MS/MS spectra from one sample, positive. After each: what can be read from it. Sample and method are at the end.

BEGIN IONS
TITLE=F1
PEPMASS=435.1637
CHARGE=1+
135.080 8 C9H11O+
173.096 8 C12H13O+
225.128 8 C16H17O+
241.123 10 C16H17O2+ loss of C6H10O7
251.108 8
253.123 8 C17H17O2+ loss of C5H10O7
265.122 9 C18H17O2+ loss of C4H10O7
269.117 9 C17H17O3+ loss of C5H10O6
279.138 9 C19H19O2+ loss of C3H8O7
283.133 11 C18H19O3+ loss of C4H8O6
293.117 8 C19H17O3+ loss of C3H10O6
297.112 10 C18H17O4+ loss of C4H10O5
297.149 8 C19H21O3+ loss of C3H6O6
311.128 12 C19H19O4+ loss of C3H8O5
325.144 12 C20H21O4+ loss of C2H6O5
329.140 9
339.124 9 C20H19O5+ loss of C2H8O4
343.156 9
353.137 8 C21H21O5+ loss of CH6O4
357.135 14
371.149 15 C21H23O6+ loss of CH2O2 + H2O
375.146 10
385.133 8
389.162 14
399.140 12
403.144 10
417.154 22 C22H25O8+ loss of H2O
435.165 100 C22H27O9+ precursor
END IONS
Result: Best ion formula, uncertain: C22H27O9+. Eluted at 314 s.

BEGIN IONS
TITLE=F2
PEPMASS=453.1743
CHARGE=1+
109.065 44 C7H9O+
211.113 43 C15H15O+
213.092 52 C14H13O2+
227.106 65 C15H15O2+
239.108 42
241.122 54 C16H17O2+
269.117 54 C17H17O3+ loss of C5H12O7
271.132 44 C17H19O3+ loss of C5H10O7
283.097 47
283.133 75 C18H19O3+ loss of C4H10O7
297.112 72
301.108 43 C17H17O5+ loss of C5H12O5
301.144 43 C18H21O4+ loss of C4H8O6
311.128 52 C19H19O4+ loss of C3H10O6
315.123 49 C18H19O5+ loss of C4H10O5
329.139 64 C19H21O5+ loss of C3H8O5
343.119 46
343.155 54 C20H23O5+ loss of C2H6O5
357.134 86 C20H21O6+ loss of C2H8O4
361.129 46 C19H21O7+ loss of C3H8O3
371.149 63 C21H23O6+ loss of CH6O4
375.146 79
385.128 42 C21H21O7+ loss of CH8O3
389.161 59
403.140 56 C21H23O8+ loss of CH6O2
417.151 72
421.161 60
435.170 100
END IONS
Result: Ion C22H29O10+, likely [M+H]+ of C22H28O10; structure open. This scan alone may not settle the call. Eluted at 315 s.

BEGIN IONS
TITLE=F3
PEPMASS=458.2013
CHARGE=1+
231.101 28 C14H15O3+
257.118 27
285.112 30
289.107 29
299.128 41 C18H19O4+ loss of C3H13NO6
303.123 35
317.102 32
317.139 47 C18H21O5+ loss of C3H11NO5
327.123 36 C19H19O5+ loss of C2H13NO5
331.117 38 C18H19O6+ loss of C3H13NO4
331.155 29 C19H23O5+ loss of C2H9NO5
335.113 29
345.133 64 C19H21O6+ loss of C2H11NO4
349.128 38 C18H21O7+ loss of C3H11NO3
359.149 40 C20H23O6+ loss of CH9NO4
363.106 32 C18H19O8+ loss of C3H13NO2
363.144 54 C19H23O7+ loss of C2H9NO3
373.128 35 C20H21O7+ loss of CH11NO3
377.115 30
377.162 69
391.141 57
395.127 33
395.179 31
405.156 72 C21H25O8+ loss of 2 H2O + NH3
409.154 31
423.123 39
423.172 100
441.184 34
END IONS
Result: Composition C21H32NO10+; not identified further. Eluted at 321 s.

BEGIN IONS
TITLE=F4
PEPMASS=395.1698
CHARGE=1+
171.117 40 C13H15+
183.117 40 C14H15+
201.091 44 C13H13O2+ loss of C7H14O6
215.107 53 C14H15O2+ loss of C6H12O6
225.128 48 C16H17O+ loss of C4H10O7
227.107 39 C15H15O2+ loss of C5H12O6
229.122 62 C15H17O2+ loss of C5H10O6
243.101 56 C15H15O3+ loss of C5H12O5
243.139 41 C16H19O2+ loss of C4H8O6
257.117 53 C16H17O3+ loss of C4H10O5
271.133 62 C17H19O3+ loss of C3H8O5
285.112 41 C17H17O4+ loss of C3H10O4
285.148 59 C18H21O3+ loss of C2H6O5
289.107 40 C16H17O5+ loss of C4H10O3
289.144 46 C17H21O4+ loss of C3H6O4
299.128 74 C18H19O4+ loss of C2H8O4
303.123 49 C17H19O5+ loss of C3H8O3
313.144 68 C19H21O4+ loss of CH6O4
317.102 41 C17H17O6+ loss of C3H10O2
317.139 64 C18H21O5+ loss of C2H6O3
331.154 79 C19H23O5+ loss of CH2O2 + H2O
349.128 47 C18H21O7+ loss of C2H6O
349.166 51
359.149 72 C20H23O6+ loss of 2 H2O
363.150 45
377.122 44
377.161 90
395.172 100 C20H27O8+ precursor
END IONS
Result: Ion C20H27O8+, likely [M+H]+ of C20H26O8; structure open. Eluted at 323 s.

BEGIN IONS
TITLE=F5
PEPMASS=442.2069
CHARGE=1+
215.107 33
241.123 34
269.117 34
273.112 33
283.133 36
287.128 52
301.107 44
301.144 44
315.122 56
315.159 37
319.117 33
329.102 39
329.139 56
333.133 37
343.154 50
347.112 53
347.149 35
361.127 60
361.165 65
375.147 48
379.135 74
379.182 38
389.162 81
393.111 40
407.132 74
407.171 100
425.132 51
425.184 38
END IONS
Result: Ion C21H32NO9+, likely [M+NH4]+ of C21H28O9; structure open. Eluted at 323 s.

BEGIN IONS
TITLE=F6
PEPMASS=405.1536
157.101 7 C12H13+
195.118 7 C15H15+
197.096 7 C14H13O+
223.113 7
227.107 8 C15H15O2+ loss of C6H10O6
239.107 7 C16H15O2+ loss of C5H10O6
241.122 7 C16H17O2+ loss of C5H8O6
253.123 8 C17H17O2+ loss of C4H8O6
255.138 7 C17H19O2+ loss of C4H6O6
267.103 7
267.138 9 C18H19O2+ loss of C3H6O6
271.133 8 C17H19O3+ loss of C4H6O5
281.117 10 C18H17O3+ loss of C3H8O5
285.113 7 C17H17O4+ loss of C4H8O4
295.133 8 C19H19O3+ loss of C2H6O5
299.128 10 C18H19O4+ loss of C3H6O4
313.144 12 C19H21O4+ loss of C2H4O4
327.123 12 C19H19O5+ loss of C2H6O3
327.160 7 C20H23O4+ loss of CH2O4
341.138 12 C20H21O5+ loss of CH2O2 + H2O
341.176 10
345.134 10 C19H21O6+ loss of C2H4O2
359.149 16 C20H23O6+ loss of CH2O2
369.129 8
369.176 7
387.140 20
387.189 13
405.154 100 C21H25O8+ precursor
END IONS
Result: Composition C21H25O8+; not identified further. May be an in-source fragment. Eluted at 325 s.

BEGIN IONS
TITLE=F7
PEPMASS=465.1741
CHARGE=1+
109.065 11 C7H9O+
159.081 12 C11H11O+
197.096 12 C14H13O+
215.107 12 C14H15O2+
225.127 11 C16H17O+
239.107 13 C16H15O2+
241.123 11 C16H17O2+
253.123 12
267.136 12
269.117 12 C17H17O3+ loss of C6H12O7
281.118 14 C18H17O3+ loss of C5H12O7
285.112 12 C17H17O4+ loss of C6H12O6
295.133 19 C19H19O3+ loss of C4H10O7
299.129 10 C18H19O4+ loss of C5H10O6
323.128 12 C20H19O4+ loss of C3H10O6
327.123 11 C19H19O5+ loss of C4H10O5
337.143 11 C21H21O4+ loss of C2H8O6
341.138 16 C20H21O5+ loss of C3H8O5
355.154 13 C21H23O5+ loss of C2H6O5
369.130 14
383.146 12
387.143 13 C21H23O7+ loss of C2H6O3
401.159 21 C22H25O7+ loss of CH2O2 + H2O
419.177 11
429.148 13
433.154 16
447.166 29 C23H27O9+ loss of H2O
465.178 100 C23H29O10+ precursor
END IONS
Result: Best ion formula, uncertain: C23H29O10+. This scan alone may not settle the call. Eluted at 325 s.

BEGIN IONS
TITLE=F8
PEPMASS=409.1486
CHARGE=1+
211.112 14 C15H15O+ loss of C5H10O8
215.107 18 C14H15O2+ loss of C6H10O7
225.128 14 C16H17O+ loss of C4H8O8
229.121 16 C15H17O2+ loss of C5H8O7
239.108 14 C16H15O2+ loss of C4H10O7
243.102 18 C15H15O3+ loss of C5H10O6
253.122 15 C17H17O2+ loss of C3H8O7
257.117 21 C16H17O3+ loss of C4H8O6
271.097 16 C16H15O4+ loss of C4H10O5
271.133 15 C17H19O3+ loss of C3H6O6
285.112 25 C17H17O4+ loss of C3H8O5
285.148 16 C18H21O3+ loss of C2H4O6
299.128 22 C18H19O4+ loss of C2H6O5
303.123 22 C17H19O5+ loss of C3H6O4
313.107 17 C18H17O5+ loss of C2H8O4
313.144 17 C19H21O4+ loss of CH4O5
317.139 18 C18H21O5+ loss of C2H4O4
327.159 16
331.118 23 C18H19O6+ loss of C2H6O3
331.155 16 C19H23O5+ loss of CH2O4
345.133 26 C19H21O6+ loss of CH2O2 + H2O
345.171 19
363.144 21 C19H23O7+ loss of CH2O2
373.124 14
373.167 16
391.133 33
391.178 14
409.148 100 C20H25O9+ precursor
END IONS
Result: Ion C20H25O9+, likely [M+H]+ of C20H24O9; structure open. Eluted at 326 s.

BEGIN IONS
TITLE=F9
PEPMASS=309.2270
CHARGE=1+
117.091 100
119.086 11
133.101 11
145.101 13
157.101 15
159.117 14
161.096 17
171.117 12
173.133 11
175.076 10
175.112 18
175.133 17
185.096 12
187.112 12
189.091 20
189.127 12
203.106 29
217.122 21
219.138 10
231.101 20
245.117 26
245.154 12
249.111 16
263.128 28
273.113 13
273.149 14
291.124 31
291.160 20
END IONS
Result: Ion C15H33O6+, likely [M+H]+ of C15H32O6; structure open. Some main peaks are unassigned, so the spectrum may be mixed. Eluted at 329 s.

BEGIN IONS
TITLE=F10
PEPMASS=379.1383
157.101 17 C12H13+
171.117 14 C13H15+
173.096 15 C12H13O+
199.112 16 C14H15O+ loss of C5H8O7
211.112 15 C15H15O+ loss of C4H8O7
213.091 15 C14H13O2+ loss of C5H10O6
213.127 15 C15H17O+ loss of C4H6O7
215.107 14 C14H15O2+ loss of C5H8O6
227.107 19 C15H15O2+ loss of C4H8O6
241.122 21 C16H17O2+ loss of C3H6O6
255.102 17 C16H15O3+ loss of C3H8O5
255.138 22 C17H19O2+ loss of C2H4O6
269.118 18 C17H17O3+ loss of C2H6O5
269.153 18
273.112 18 C16H17O4+ loss of C3H6O4
283.133 17 C18H19O3+ loss of CH4O5
287.128 20 C17H19O4+ loss of C2H4O4
297.149 22
301.107 19 C17H17O5+ loss of C2H6O3
301.144 20 C18H21O4+ loss of CH2O4
315.123 21 C18H19O5+ loss of CH2O2 + H2O
315.159 34
333.134 20 C18H21O6+ loss of CH2O2
333.171 19
343.154 21
361.128 26 C19H21O7+ loss of H2O
361.166 35
379.137 100 C19H23O8+ precursor
END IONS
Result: Best ion formula, uncertain: C19H23O8+. Eluted at 334 s.

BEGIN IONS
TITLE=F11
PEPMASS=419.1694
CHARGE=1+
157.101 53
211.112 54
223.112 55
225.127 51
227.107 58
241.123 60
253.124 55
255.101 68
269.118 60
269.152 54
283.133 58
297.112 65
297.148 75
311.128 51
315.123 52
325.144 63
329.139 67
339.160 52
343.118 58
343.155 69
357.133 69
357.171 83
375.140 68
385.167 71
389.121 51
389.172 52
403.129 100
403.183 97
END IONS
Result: Probably not a sample metabolite as such: calcium adduct ion, CaC16H31N2O8+. Eluted at 334 s.

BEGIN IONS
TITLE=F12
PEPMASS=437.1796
157.101 56 C12H13+
173.096 56 C12H13O+
211.112 57 C15H15O+
215.107 60 C14H15O2+
225.091 53 C15H13O2+
227.107 64 C15H15O2+
239.108 53
241.122 57 C16H17O2+ loss of C6H12O7
257.117 61 C16H17O3+ loss of C6H12O6
267.138 72 C18H19O2+ loss of C4H10O7
271.133 63 C17H19O3+ loss of C5H10O6
281.117 57
285.112 72 C17H17O4+ loss of C5H12O5
295.132 70 C19H19O3+ loss of C3H10O6
299.128 80 C18H19O4+ loss of C4H10O5
313.144 92 C19H21O4+ loss of C3H8O5
323.128 59 C20H19O4+ loss of C2H10O5
327.123 68 C19H19O5+ loss of C3H10O4
327.159 61 C20H23O4+ loss of C2H6O5
341.139 85 C20H21O5+ loss of C2H8O4
355.154 65 C21H23O5+ loss of CH6O4
359.110 61
359.149 78 C20H23O6+ loss of C2H6O3
373.167 95
391.183 54
401.158 72
419.131 61
419.176 100
END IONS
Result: Ion C22H29O9+, likely [M+H]+ of C22H28O9; structure open. Eluted at 336 s.

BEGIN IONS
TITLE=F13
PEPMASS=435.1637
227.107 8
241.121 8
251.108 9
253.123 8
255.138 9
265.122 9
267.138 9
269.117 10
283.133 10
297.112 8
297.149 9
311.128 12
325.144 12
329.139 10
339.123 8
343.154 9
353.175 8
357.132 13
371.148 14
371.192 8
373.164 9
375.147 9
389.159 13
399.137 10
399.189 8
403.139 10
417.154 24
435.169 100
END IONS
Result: Likely metal adduct ion. Eluted at 337 s.

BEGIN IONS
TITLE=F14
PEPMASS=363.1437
157.101 15 C12H13+
171.117 14 C13H15+ loss of C6H8O7
173.096 13 C12H13O+ loss of C7H10O6
183.117 13 C14H15+ loss of C5H8O7
199.112 13 C14H15O+ loss of C5H8O6
211.111 16 C15H15O+ loss of C4H8O6
213.127 15 C15H17O+ loss of C4H6O6
215.107 15 C14H15O2+ loss of C5H8O5
229.122 19 C15H17O2+ loss of C4H6O5
239.107 19 C16H15O2+ loss of C3H8O5
243.101 14 C15H15O3+ loss of C4H8O4
243.138 14 C16H19O2+ loss of C3H4O5
253.122 14 C17H17O2+ loss of C2H6O5
257.118 22 C16H17O3+ loss of C3H6O4
257.154 14 C17H21O2+ loss of C2H2O5
271.133 20 C17H19O3+ loss of C2H4O4
285.113 20 C17H17O4+ loss of C2H6O3
285.149 14 C18H21O3+ loss of CH2O4
299.128 24 C18H19O4+ loss of CH2O2 + H2O
299.164 22
303.124 17 C17H19O5+ loss of C2H4O2
317.139 27 C18H21O5+ loss of CH2O2
317.175 17
327.160 15
331.120 13
345.134 26 C19H21O6+ loss of H2O
345.171 27
363.143 100 C19H23O7+ precursor
END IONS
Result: Ion C19H23O7+, likely [M+H]+ of C19H22O7; structure open. Eluted at 342 s.

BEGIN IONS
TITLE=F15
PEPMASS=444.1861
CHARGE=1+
229.122 28 C15H17O2+
243.102 29 C15H15O3+
245.117 30 C15H17O3+ loss of C5H13NO7
257.118 30
271.098 29
285.112 33 C17H17O4+ loss of C3H13NO6
289.107 43
303.123 54 C17H19O5+ loss of C3H11NO5
313.107 29 C18H17O5+ loss of C2H13NO5
317.102 36 C17H17O6+ loss of C3H13NO4
317.138 31 C18H21O5+ loss of C2H9NO5
321.133 33 C17H21O6+ loss of C3H9NO4
331.117 59 C18H19O6+ loss of C2H11NO4
331.154 35 C19H23O5+ loss of CH7NO5
335.149 33 C18H23O6+ loss of C2H7NO4
345.133 32 C19H21O6+ loss of CH9NO4
345.165 29
349.128 70 C18H21O7+ loss of C2H9NO3
363.144 69 C19H23O7+ loss of CH7NO3
367.138 32 C18H23O8+ loss of C2H7NO2
377.120 55
381.153 43 C19H25O8+ loss of CH5NO2
391.132 54
391.184 42 C17H29NO9+•
395.131 49
409.144 100
409.189 33
427.157 32
END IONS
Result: Composition C20H30NO10+; not identified further. Eluted at 343 s.

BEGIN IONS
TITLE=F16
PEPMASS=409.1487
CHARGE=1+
173.096 18 C12H13O+
199.111 17 C14H15O+
211.112 16 C15H15O+ loss of C5H10O8
215.107 19 C14H15O2+ loss of C6H10O7
225.092 15
229.122 17 C15H17O2+ loss of C5H8O7
243.102 17 C15H15O3+ loss of C5H10O6
243.138 18 C16H19O2+ loss of C4H6O7
253.123 17 C17H17O2+ loss of C3H8O7
257.117 20 C16H17O3+ loss of C4H8O6
271.132 20 C17H19O3+ loss of C3H6O6
285.112 24 C17H17O4+ loss of C3H8O5
285.148 24 C18H21O3+ loss of C2H4O6
299.128 18 C18H19O4+ loss of C2H6O5
303.123 17 C17H19O5+ loss of C3H6O4
313.144 24 C19H21O4+ loss of CH4O5
317.140 17
327.159 18
331.117 23 C18H19O6+ loss of C2H6O3
331.154 18 C19H23O5+ loss of CH2O4
345.134 20 C19H21O6+ loss of CH2O2 + H2O
345.170 24
359.152 16
363.143 21 C19H23O7+ loss of CH2O2
373.166 22
391.138 22 C20H23O8+ loss of H2O
391.176 27
409.147 100 C20H25O9+ precursor
END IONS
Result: Ion C20H25O9+, likely [M+H]+ of C20H24O9; structure open. Eluted at 348 s.

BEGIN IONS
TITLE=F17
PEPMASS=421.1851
135.080 41 C9H11O+
157.101 40 C12H13+
195.117 38 C15H15+
211.112 56 C15H15O+
227.107 54 C15H15O2+ loss of C7H14O6
241.123 52 C16H17O2+ loss of C6H12O6
253.124 38
255.102 49 C16H15O3+ loss of C6H14O5
255.138 51 C17H19O2+ loss of C5H10O6
269.117 54 C17H17O3+ loss of C5H12O5
283.133 54 C18H19O3+ loss of C4H10O5
297.113 51
297.148 63 C19H21O3+ loss of C3H8O5
301.141 38
311.127 49 C19H19O4+ loss of C3H10O4
311.165 37 C20H23O3+ loss of C2H6O5
315.123 44 C18H19O5+ loss of C4H10O3
325.144 44 C20H21O4+ loss of C2H8O4
329.139 46 C19H21O5+ loss of C3H8O3
339.159 50 C21H23O4+ loss of CH6O4
343.117 55 C19H19O6+ loss of C3H10O2
343.155 74 C20H23O5+ loss of C2H6O3
357.170 77 C21H25O5+ loss of CH2O2 + H2O
375.141 43
375.185 48
385.168 58
403.136 48
403.180 100
END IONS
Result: Ion C22H29O8+, likely [M+H]+ of C22H28O8; structure open. Eluted at 350 s.

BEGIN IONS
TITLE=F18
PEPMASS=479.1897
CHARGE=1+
95.049 51 C6H7O+
107.085 56 C8H11+
109.065 70 C7H9O+
123.080 63 C8H11O+
159.081 69 C11H11O+
163.075 54 C10H11O2+
173.096 55 C12H13O+
175.075 53 C11H11O2+
177.091 62 C11H13O2+
227.107 59 C15H15O2+
251.106 58 C17H15O2+
267.138 63 C18H19O2+
269.117 51 C17H17O3+
295.133 62 C19H19O3+ loss of C5H12O7
309.149 84 C20H21O3+ loss of C4H10O7
323.127 52
337.144 62 C21H21O4+ loss of C3H10O6
341.139 53 C20H21O5+ loss of C4H10O5
355.117 52
355.154 77 C21H23O5+ loss of C3H8O5
365.137 55 C22H21O5+ loss of C2H10O5
369.170 60 C22H25O5+ loss of C2H6O5
383.150 79
397.165 78 C23H25O6+ loss of CH6O4
401.160 58 C22H25O7+ loss of C2H6O3
415.176 67 C23H27O7+ loss of CH2O2 + H2O
447.177 85
461.184 100
END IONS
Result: Best ion formula, uncertain: C24H31O10+. This scan alone may not settle the call. Eluted at 351 s.

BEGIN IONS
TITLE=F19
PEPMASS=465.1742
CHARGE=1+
143.085 9 C11H11+
151.075 8 C9H11O2+
159.081 8 C11H11O+
163.076 8 C10H11O2+
211.113 9 C15H15O+
225.127 8 C16H17O+
227.107 8 C15H15O2+
239.107 8 C16H15O2+
253.122 12 C17H17O2+
267.138 9 C18H19O2+ loss of C5H10O8
283.133 8 C18H19O3+ loss of C5H10O7
285.112 8 C17H17O4+ loss of C6H12O6
295.133 11 C19H19O3+ loss of C4H10O7
299.128 8 C18H19O4+ loss of C5H10O6
309.112 9
309.145 9
313.107 9 C18H17O5+ loss of C5H12O5
323.127 9 C20H19O4+ loss of C3H10O6
327.122 10 C19H19O5+ loss of C4H10O5
341.138 12 C20H21O5+ loss of C3H8O5
355.156 9
359.149 10 C20H23O6+ loss of C3H6O4
369.130 10
387.141 12
401.159 9 C22H25O7+ loss of CH2O2 + H2O
433.148 12 C22H25O9+ loss of CH4O
447.162 16
465.176 100 C23H29O10+ precursor
END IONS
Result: Best ion formula, uncertain: C23H29O10+. This scan alone may not settle the call. Eluted at 351 s.

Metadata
Source given for the study: environmental samples
MS platform: Q Exactive
Preparation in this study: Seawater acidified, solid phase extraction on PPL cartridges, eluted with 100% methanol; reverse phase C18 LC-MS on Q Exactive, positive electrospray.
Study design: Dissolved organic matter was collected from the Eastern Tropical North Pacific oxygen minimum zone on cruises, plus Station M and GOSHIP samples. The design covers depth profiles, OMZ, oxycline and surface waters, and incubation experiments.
Extract: solid phase extraction (PPL), methanol
Material: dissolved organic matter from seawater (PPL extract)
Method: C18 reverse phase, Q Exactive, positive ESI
Data set: Lab ETNP 2017 and 2018
MassIVE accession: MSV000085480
